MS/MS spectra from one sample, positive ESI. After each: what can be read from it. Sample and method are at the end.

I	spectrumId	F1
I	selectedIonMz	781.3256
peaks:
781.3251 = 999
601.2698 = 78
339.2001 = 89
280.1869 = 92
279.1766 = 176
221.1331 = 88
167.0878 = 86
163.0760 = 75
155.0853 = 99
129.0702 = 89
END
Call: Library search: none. No formula scored well. Fragments with one fitting formula: 129.0702 C10H9+. RT = 260 s

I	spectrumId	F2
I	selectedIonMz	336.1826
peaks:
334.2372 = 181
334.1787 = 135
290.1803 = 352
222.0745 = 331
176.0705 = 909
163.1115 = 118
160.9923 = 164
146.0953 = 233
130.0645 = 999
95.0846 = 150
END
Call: The ion is C18H26NO5+. This scan alone may not settle the call. RT = 196 s

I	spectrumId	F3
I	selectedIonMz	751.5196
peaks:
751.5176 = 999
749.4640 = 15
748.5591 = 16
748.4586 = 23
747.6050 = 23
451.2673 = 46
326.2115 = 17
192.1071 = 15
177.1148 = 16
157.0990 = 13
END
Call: Best ion formula, uncertain: C37H76NaO13+. Another ion of the same compound would help confirm this. RT = 380 s

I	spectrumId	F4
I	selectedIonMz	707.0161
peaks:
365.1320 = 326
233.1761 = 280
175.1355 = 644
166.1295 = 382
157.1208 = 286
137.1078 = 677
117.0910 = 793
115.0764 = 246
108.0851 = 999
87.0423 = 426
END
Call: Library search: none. No formula scored well. Fragments with one fitting formula: 137.1078 C8H13N2+, 117.0910 C6H13O2+. RT = 482 s

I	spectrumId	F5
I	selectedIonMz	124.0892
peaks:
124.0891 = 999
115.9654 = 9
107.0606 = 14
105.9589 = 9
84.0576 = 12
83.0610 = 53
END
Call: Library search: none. No formula scored well. Fragments with one fitting formula: 83.0610 C4H7N2+. RT = 601 s

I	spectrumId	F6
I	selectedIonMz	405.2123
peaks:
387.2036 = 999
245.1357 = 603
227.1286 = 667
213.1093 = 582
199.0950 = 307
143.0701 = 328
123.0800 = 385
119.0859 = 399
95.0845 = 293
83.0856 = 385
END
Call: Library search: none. No formula scored well. Fragments with one fitting formula: 119.0859 C9H11+, 83.0856 C6H11+. RT = 197 s

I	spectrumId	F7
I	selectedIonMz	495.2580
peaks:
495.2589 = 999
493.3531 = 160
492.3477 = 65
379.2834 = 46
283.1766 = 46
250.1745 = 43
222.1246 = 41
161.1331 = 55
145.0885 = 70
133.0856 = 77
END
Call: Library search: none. No formula scored well. Fragments with one fitting formula: 161.1331 C12H17+. RT = 409 s

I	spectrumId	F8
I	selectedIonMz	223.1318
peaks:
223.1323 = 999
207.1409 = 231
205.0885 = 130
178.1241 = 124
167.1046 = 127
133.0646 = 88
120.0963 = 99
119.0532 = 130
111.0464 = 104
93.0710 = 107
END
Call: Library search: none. No formula scored well. RT = 180 s

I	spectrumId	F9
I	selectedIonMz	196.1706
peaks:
196.1706 = 999 C12H22NO+ (precursor)
175.0280 = 16
168.1718 = 21
166.1599 = 20 C11H20N+ loss of CH2O
112.0716 = 16
111.0688 = 40
107.0860 = 18 C8H11+ loss of C4H11NO
85.0671 = 15
84.0813 = 22 C5H10N+
83.0725 = 113
END
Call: Best ion formula, uncertain: C12H22NO+. RT = 178 s

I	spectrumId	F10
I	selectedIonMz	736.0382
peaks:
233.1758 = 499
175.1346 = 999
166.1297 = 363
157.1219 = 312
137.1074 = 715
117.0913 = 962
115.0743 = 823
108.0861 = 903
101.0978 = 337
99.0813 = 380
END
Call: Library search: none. No formula scored well. Fragments with one fitting formula: 137.1074 C8H13N2+, 117.0913 C6H13O2+, 99.0813 C6H11O+. RT = 494 s

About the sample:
Species: Homo sapiens
MS platform: maXis
Treatment: antibiotic use within <6 months
Material: stool
Extract: 90% EtOH
Clinical group: vaginal birth
Data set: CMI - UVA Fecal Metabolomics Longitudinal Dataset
